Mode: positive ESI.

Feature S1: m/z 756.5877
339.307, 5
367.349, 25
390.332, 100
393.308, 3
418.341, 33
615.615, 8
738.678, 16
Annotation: The ion is C43H83NO7P+. This scan alone may not settle the call. Elutes at 3648 s.

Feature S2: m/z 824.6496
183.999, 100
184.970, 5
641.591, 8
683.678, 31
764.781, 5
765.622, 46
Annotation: Tentative composition C48H91NO7P+. This scan alone may not settle the call. Elutes at 3652 s.

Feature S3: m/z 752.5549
95.085, 9 [C7H11+]
120.966, 52
121.101, 9 [C9H13+]
135.117, 9 [C10H15+]
145.998, 11 [C2H6NNaO3P+]
164.008, 84 [C2H8NNaO4P+]
307.299, 40 [C21H39O+]
361.273, 10 [C23H37O3+]
441.237, 30 [C21H39NaO6P+]
445.269, 8 [C21H43NaO6P+]
589.555, 33
611.537, 31 [C39H72NaO3+]
709.514, 100 [C39H75NaO7P+ (loss of C2H5N)]
752.555, 10 [precursor]
Annotation: Likely the lipid PE O-36:2 (C41H80NO7P, [M+Na]+). Another ion of the same compound would help confirm this. (p = 0.81). Elutes at 3653 s.

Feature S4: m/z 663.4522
383.140, 13 [C22H24O4P+]
439.203, 55 [C26H32O4P+]
495.265, 100 [C30H40O4P+]
551.328, 20 [C34H48O4P+]
607.390, 2
Annotation: [M+H]+ of C42H63O4P; probably Tris(2,4-di-tert-butylphenyl)phosphate, CC(C)(C)c1ccc(OP(=O)(Oc2ccc(C(C)(C)C)cc2C(C)(C)C)Oc2ccc(C(C)(C)C)cc2C(C)(C)C)c(C(C)(C)C)c1 or a near isomer. Likely class: Organic phosphoric acids and derivatives. (p = 0.83). Elutes at 3656 s.
Candidates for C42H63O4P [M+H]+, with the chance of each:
- Tris(2,4-di-tert-butylphenyl)phosphate, CC(C)(C)c1ccc(OP(=O)(Oc2ccc(C(C)(C)C)cc2C(C)(C)C)Oc2ccc(C(C)(C)C)cc2C(C)(C)C)c(C(C)(C)C)c1 (0.43)
- tris(3,5-ditert-butylphenyl) phosphate, CC(C)(C)c1cc(OP(=O)(Oc2cc(C(C)(C)C)cc(C(C)(C)C)c2)Oc2cc(C(C)(C)C)cc(C(C)(C)C)c2)cc(C(C)(C)C)c1 (0.03)
- other (0.54)

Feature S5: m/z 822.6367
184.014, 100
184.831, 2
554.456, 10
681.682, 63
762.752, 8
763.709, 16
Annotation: Likely the lipid PC O-40:5 (C48H88NO7P, [M+H]+). This scan alone may not settle the call. (p = 0.78). Elutes at 3660 s.

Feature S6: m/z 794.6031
146.982, 37 [C2H5NaO4P+]
184.073, 30
307.299, 9 [C21H39O+]
589.555, 15 [C39H73O3+]
590.559, 2
611.538, 13
735.529, 100 [C41H77NaO7P+ (loss of C3H9N)]
736.532, 14
794.604, 33 [precursor]
Annotation: A weak lead: PC O-36:2, C44H86NO7P, [M+Na]+. (p = 0.65). Elutes at 3663 s.

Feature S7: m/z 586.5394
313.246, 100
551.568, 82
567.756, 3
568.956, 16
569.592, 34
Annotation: Tentative composition C35H72NO5+. This scan alone may not settle the call. Much of the strong signal is not assigned to this ion. Elutes at 3667 s.

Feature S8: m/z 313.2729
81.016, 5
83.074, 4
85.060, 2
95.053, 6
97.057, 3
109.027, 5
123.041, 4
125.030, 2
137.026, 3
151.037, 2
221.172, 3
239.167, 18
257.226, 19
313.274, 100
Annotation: Tentative composition C19H37O3+. Elutes at 3669 s.

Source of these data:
Organism: Homo sapiens
Acquired on: LTQ Orbitrap Velos
Run details: treatment: mock infection; material: Calu-3 2B4 cells; time: 18 hours; method: lipidomics, positive mode
Study: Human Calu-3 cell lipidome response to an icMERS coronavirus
